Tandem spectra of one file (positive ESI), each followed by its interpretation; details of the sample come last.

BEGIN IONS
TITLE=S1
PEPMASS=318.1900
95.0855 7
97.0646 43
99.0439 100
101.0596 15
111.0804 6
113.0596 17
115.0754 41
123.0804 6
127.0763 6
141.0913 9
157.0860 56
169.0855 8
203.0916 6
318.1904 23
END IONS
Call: Likely formula C15H24O6 ([M+NH4]+, ion C15H28NO6+). (p = 0.87). RT = 425 s.
Assigned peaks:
- 95.0855 C7H11+
- 97.0646 C6H9O+
- 99.0439 C5H7O2+
- 101.0596 C5H9O2+
- 111.0804 C7H11O+
- 113.0596 C6H9O2+
- 115.0754 C6H11O2+
- 123.0804 C8H11O+
- 127.0763 C7H11O2+
- 141.0913 C8H13O2+
- 157.0860 C8H13O3+
- 169.0855 C9H13O3+
- 203.0916 C9H15O5+
- 318.1904 C15H28NO6+ (precursor)
Ranked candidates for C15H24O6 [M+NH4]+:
- CC=COC1C(C2COC(C)(C)O2)OC2OC(C)(C)OC21: 0.11
- none of these: 0.89

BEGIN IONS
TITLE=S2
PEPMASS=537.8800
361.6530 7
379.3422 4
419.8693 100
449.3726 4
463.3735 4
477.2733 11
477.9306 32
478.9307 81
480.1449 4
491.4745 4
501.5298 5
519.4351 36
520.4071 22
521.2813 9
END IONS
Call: Reads as inorganic or metal-containing ion. This scan alone may not settle the call. (p = 0.77). RT = 420 s

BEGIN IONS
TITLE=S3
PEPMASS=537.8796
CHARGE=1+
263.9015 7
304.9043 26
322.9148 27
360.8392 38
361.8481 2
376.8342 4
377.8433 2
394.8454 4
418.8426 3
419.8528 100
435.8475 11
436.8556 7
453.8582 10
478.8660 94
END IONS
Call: Reads as inorganic or metal-containing ion. (p = 0.80). RT = 437 s

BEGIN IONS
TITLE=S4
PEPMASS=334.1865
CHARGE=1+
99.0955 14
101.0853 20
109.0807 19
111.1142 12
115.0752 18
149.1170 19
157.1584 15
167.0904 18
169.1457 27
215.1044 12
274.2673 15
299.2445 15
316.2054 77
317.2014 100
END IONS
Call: Composition C15H28NO7+; not identified further. This scan alone may not settle the call. RT = 425 s

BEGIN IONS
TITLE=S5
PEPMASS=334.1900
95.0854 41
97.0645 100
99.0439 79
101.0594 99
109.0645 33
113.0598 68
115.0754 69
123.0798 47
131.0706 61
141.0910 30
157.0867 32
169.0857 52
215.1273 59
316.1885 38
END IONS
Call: Low-mass fragments fit 157.0867 C8H13O3+, 141.0910 C8H13O2+, 131.0706 C6H11O3+, 115.0754 C6H11O2+, 113.0598 C6H9O2+, 99.0439 C5H7O2+, 95.0854 C7H11+. No formula scored well. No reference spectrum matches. RT = 434 s

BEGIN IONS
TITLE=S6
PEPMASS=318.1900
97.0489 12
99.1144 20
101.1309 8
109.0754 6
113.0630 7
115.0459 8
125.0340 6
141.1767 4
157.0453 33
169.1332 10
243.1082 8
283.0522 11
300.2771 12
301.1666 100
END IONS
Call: Ion formula probably C15H28NO6+. This scan alone may not settle the call. RT = 436 s

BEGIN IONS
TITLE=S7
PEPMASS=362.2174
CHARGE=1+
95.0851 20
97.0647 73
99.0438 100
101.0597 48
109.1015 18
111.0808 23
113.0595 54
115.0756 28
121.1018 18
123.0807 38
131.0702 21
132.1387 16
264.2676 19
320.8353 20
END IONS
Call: Likely formula C17H28O7 ([M+NH4]+, ion C17H32NO7+). (p = 0.78). RT = 427 s.
Assigned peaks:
- 95.0851 C7H11+
- 97.0647 C6H9O+
- 99.0438 C5H7O2+
- 101.0597 C5H9O2+
- 109.1015 C8H13+
- 111.0808 C7H11O+
- 113.0595 C6H9O2+
- 115.0756 C6H11O2+
- 121.1018 C9H13+
- 123.0807 C8H11O+
- 131.0702 C6H11O3+

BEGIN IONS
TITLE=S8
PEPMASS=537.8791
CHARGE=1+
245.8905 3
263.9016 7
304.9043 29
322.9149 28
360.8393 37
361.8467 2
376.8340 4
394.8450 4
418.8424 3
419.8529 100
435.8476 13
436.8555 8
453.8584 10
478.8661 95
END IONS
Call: Reads as inorganic or metal-containing ion. (p = 0.80). RT = 428 s

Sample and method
Species: Homo sapiens
MS platform: LTQ Velos ETD
Study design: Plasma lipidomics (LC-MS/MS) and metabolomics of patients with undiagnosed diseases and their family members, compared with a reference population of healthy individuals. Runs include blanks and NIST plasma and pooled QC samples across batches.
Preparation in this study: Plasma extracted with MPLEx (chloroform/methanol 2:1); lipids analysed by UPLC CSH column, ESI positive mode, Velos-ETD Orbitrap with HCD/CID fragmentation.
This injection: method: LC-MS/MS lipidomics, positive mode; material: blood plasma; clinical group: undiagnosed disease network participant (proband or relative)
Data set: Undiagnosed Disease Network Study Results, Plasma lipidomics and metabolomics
